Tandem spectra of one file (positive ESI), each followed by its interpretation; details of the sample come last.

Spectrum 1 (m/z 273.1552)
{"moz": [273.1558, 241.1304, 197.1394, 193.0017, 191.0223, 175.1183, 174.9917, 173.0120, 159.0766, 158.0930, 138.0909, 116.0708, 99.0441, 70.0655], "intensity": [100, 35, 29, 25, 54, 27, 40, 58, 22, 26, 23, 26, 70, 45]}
Ion C11H21N4O4+, likely [M+H]+ of C11H20N4O4; structure open. A better scan would help confirm this. Confidence 0.72. Observed at 0.4 min.
Assigned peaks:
- 70.0655: C4H8N+
- 99.0441: C5H7O2+
- 116.0708: C5H10NO2+
- 138.0909: C8H12NO+
- 158.0930: C6H12N3O2+
- 159.0766: C6H11N2O3+
- 175.1183: C6H15N4O2+
- 197.1394: C9H17N4O+
- 241.1304: C10H17N4O3+
- 273.1558: precursor

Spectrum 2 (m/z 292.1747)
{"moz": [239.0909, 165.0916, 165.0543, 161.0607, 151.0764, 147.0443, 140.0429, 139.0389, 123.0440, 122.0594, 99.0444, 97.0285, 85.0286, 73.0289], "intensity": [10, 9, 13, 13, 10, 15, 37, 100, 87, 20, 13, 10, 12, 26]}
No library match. No confident formula. Fragments with one fitting formula: 99.0444 C5H7O2+, 85.0286 C4H5O2+, 73.0289 C3H5O2+. Observed at 0.5 min.

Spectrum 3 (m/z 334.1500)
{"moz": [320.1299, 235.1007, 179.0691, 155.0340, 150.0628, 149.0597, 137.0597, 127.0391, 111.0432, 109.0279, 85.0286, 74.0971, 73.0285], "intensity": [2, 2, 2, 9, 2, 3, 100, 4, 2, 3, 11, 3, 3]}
Likely 2-Hydroxy-4-(2-hydroxyethyl)phenyl-beta-D-glucopyranoside, OCCc1ccc(OC2OC(CO)C(O)C(O)C2O)c(O)c1 or a close isomer (C14H20O8, [M+NH4]+). Likely class: Organooxygen compounds. Confidence 0.73. Observed at 0.6 min.
Possible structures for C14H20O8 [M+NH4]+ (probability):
- 0.11 2-Hydroxy-4-(2-hydroxyethyl)phenyl-beta-D-glucopyranoside, OCCc1ccc(OC2OC(CO)C(O)C(O)C2O)c(O)c1
- 0.08 Hydroxytyrosol 1-O-glucoside, OCC1OC(OCCc2ccc(O)c(O)c2)C(O)C(O)C1O
- 0.05 Cimidahurinine, OCCc1ccc(O)c(OC2OC(CO)C(O)C(O)C2O)c1
- 0.76 not listed
Assigned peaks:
- 85.0286: C4H5O2+
- 137.0597: C8H9O2+
- 155.0340: C7H7O4+

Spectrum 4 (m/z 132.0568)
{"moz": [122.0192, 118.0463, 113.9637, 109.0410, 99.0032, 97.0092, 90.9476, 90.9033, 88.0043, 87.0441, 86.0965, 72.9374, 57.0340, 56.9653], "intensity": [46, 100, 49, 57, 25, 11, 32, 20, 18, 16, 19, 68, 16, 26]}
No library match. No confident formula. Fragments with one fitting formula: 57.0340 C3H5O+. Observed at 1.0 min.

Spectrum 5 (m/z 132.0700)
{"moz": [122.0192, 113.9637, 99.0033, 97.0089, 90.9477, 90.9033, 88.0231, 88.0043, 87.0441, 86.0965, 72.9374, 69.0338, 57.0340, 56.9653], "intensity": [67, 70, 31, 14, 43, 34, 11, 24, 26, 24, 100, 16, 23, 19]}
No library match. No confident formula. Fragments with one fitting formula: 86.0965 C5H12N+. Possible markers: 86.0965 (leucine or isoleucine immonium). Observed at 1.1 min.

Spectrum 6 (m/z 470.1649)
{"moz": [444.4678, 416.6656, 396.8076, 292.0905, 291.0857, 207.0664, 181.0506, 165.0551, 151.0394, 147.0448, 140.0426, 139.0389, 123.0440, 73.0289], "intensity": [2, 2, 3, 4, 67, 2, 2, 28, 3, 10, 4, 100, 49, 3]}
Tentatively Catechin 7-O-glucopyranoside, OCC1OC(Oc2cc(O)c3c(c2)OC(c2ccc(O)c(O)c2)C(O)C3)C(O)C(O)C1O or a related isomer (C21H24O11, [M+NH4]+). Likely class: Flavonoids. Confidence 0.53. Observed at 1.3 min.
Possible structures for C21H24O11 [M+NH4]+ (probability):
- 0.38 Catechin 7-O-glucopyranoside, OCC1OC(Oc2cc(O)c3c(c2)OC(c2ccc(O)c(O)c2)C(O)C3)C(O)C(O)C1O
- 0.11 Catechin 3-O-glucose, OCC1OC(OC2Cc3c(O)cc(O)cc3OC2c2ccc(O)c(O)c2)C(O)C(O)C1O
- 0.10 Catechin-5-O-glucoside, OCC1OC(Oc2cc(O)cc3c2CC(O)C(c2ccc(O)c(O)c2)O3)C(O)C(O)C1O
- 0.04 Catechin 3'-glucoside, OCC1OC(Oc2cc(C3Oc4cc(O)cc(O)c4CC3O)ccc2O)C(O)C(O)C1O
- 0.04 Catechin 4'-O-glucopyranoside, OCC1OC(Oc2ccc(C3Oc4cc(O)cc(O)c4CC3O)cc2O)C(O)C(O)C1O
- 0.33 not listed
Assigned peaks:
- 123.0440: C7H7O2+
- 139.0389: C7H7O3+
- 147.0448: C9H7O2+
- 165.0551: C9H9O3+
- 291.0857: C15H15O6+

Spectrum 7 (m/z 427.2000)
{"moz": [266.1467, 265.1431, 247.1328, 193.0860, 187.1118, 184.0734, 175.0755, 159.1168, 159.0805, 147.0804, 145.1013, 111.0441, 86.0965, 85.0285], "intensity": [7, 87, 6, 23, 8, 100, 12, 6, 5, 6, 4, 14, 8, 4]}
Likely calcium adduct ion: CaC18H33N3O6+. Confidence 0.51. Observed at 1.8 min.

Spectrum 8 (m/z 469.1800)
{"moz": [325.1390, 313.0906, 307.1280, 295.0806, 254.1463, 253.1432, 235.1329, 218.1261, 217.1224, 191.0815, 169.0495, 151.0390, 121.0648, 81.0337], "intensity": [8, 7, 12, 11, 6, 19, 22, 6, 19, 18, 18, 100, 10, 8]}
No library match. Tentative formulas, best first: C21H29N2O10+, score 0.11. Mass differences fit C6H10O5 to 307.1280. Fragments with one fitting formula: 121.0648 C8H9O+, 81.0337 C5H5O+. Observed at 2.1 min.

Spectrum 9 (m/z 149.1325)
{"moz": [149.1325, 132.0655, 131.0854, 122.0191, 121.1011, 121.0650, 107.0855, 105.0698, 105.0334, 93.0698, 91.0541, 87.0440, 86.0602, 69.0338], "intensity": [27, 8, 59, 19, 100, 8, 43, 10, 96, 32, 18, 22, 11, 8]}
The ion is C11H17+. Observed at 2.2 min.

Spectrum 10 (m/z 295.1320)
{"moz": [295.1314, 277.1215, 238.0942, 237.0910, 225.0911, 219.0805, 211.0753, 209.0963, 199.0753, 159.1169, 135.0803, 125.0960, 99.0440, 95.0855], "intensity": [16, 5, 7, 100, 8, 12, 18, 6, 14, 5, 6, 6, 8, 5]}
Ion C19H19O3+, likely [M+H]+ of C19H18O3; structure open. Confidence 0.75. Observed at 2.4 min.
Possible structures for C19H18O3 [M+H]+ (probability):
- 0.07 O=C1C=CCCc2ccc(O)c(c2)-c2cc(ccc2O)CC1
- 0.04 O=C1C=CCCCc2ccc(O)c(c2)-c2cc(ccc2O)C1
- 0.89 not listed
Assigned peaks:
- 95.0855: C7H11+
- 99.0440: C5H7O2+
- 125.0960: C8H13O+
- 135.0803: C9H11O+
- 159.1169: C12H15+
- 199.0753: C13H11O2+
- 209.0963: C15H13O+
- 211.0753: C14H11O2+
- 219.0805: C16H11O+
- 225.0911: C15H13O2+
- 237.0910: C16H13O2+
- 277.1215: C19H17O2+
- 295.1314: precursor

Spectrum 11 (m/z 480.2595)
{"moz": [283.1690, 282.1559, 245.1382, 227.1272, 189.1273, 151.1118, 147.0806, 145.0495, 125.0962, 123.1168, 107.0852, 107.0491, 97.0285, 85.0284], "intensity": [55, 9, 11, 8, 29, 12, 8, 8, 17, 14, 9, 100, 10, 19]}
Likely OCC1OC(OC(CCCCc2ccc(O)cc2)CCc2ccc(O)cc2)C(O)C(O)C1O or a close isomer (C25H34O8, [M+NH4]+). Likely class: Diarylheptanoids. Confidence 0.74. Observed at 2.7 min.
Possible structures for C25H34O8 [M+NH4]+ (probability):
- 0.74 OCC1OC(OC(CCCCc2ccc(O)cc2)CCc2ccc(O)cc2)C(O)C(O)C1O
- 0.07 OCC1OC(Oc2ccc(CCCCC(O)CCc3ccc(O)cc3)cc2)C(O)C(O)C1O
- 0.19 not listed
Assigned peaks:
- 85.0284: C4H5O2+
- 97.0285: C5H5O2+
- 107.0491: C7H7O+
- 107.0852: C8H11+
- 123.1168: C9H15+
- 125.0962: C8H13O+
- 145.0495: C6H9O4+
- 147.0806: C10H11O+
- 151.1118: C10H15O+
- 189.1273: C13H17O+
- 227.1272: C12H19O4+
- 245.1382: C12H21O5+
- 282.1559: C11H24NO7+
- 283.1690: C19H23O2+

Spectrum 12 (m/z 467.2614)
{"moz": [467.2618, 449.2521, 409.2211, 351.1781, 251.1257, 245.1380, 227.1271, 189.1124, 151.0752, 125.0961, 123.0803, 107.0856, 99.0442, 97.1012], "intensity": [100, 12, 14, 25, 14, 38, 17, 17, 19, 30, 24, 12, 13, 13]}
Ion C23H40NaO8+, likely [M+Na]+ of C23H40O8; structure open. A better scan would help confirm this. Confidence 0.79. Observed at 2.7 min.
Assigned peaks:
- 97.1012: C7H13+
- 99.0442: C5H7O2+
- 107.0856: C8H11+
- 123.0803: C8H11O+
- 125.0961: C8H13O+
- 151.0752: C9H11O2+
- 189.1124: C9H17O4+
- 227.1271: C12H19O4+
- 245.1380: C12H21O5+
- 251.1257: C12H20NaO4+
- 351.1781: C17H28NaO6+
- 449.2521: C23H38NaO7+
- 467.2618: precursor

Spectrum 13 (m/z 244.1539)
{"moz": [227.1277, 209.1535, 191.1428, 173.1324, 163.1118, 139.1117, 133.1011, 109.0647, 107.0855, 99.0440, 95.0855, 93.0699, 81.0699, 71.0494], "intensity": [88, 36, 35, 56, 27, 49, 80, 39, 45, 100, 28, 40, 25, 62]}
Ion C12H22NO4+, likely [M+NH4]+ of C12H18O4; structure open. Confidence 0.88. Observed at 2.8 min.
Assigned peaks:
- 71.0494: C4H7O+
- 81.0699: C6H9+
- 93.0699: C7H9+
- 95.0855: C7H11+
- 99.0440: C5H7O2+
- 107.0855: C8H11+
- 109.0647: C7H9O+
- 133.1011: C10H13+
- 139.1117: C9H15O+
- 163.1118: C11H15O+
- 227.1277: C12H19O4+

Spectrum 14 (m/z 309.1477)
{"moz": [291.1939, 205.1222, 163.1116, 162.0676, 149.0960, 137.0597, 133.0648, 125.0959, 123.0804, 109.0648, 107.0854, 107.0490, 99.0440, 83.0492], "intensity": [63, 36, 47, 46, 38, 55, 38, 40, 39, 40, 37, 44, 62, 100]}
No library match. No confident formula. Fragments with one fitting formula: 163.1116 C11H15O+, 149.0960 C10H13O+, 123.0804 C8H11O+, 109.0648 C7H9O+, 107.0854 C8H11+, 107.0490 C7H7O+, 99.0440 C5H7O2+, 83.0492 C5H7O+. Observed at 2.9 min.

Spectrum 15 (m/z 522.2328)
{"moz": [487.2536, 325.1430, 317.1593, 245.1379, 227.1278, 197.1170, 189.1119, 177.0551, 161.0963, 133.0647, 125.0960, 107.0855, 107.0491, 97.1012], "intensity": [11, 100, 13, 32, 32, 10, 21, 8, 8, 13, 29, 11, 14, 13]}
Ion formula probably C26H36NO10+. Confidence 0.71. Observed at 3.0 min.
Assigned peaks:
- 97.1012: C7H13+
- 107.0491: C7H7O+
- 107.0855: C8H11+
- 125.0960: C8H13O+
- 133.0647: C9H9O+
- 161.0963: C11H13O+
- 177.0551: C10H9O3+
- 189.1119: C9H17O4+
- 197.1170: C11H17O3+
- 227.1278: C12H19O4+
- 245.1379: C12H21O5+
- 317.1593: C15H25O7+
- 325.1430: C20H21O4+

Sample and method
Source given for the study: environmental samples
Instrument: Q Exactive
Preparation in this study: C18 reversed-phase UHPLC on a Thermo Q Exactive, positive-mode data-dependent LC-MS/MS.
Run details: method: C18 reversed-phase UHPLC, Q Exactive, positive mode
Project: EMP 500 Metabolomics
MassIVE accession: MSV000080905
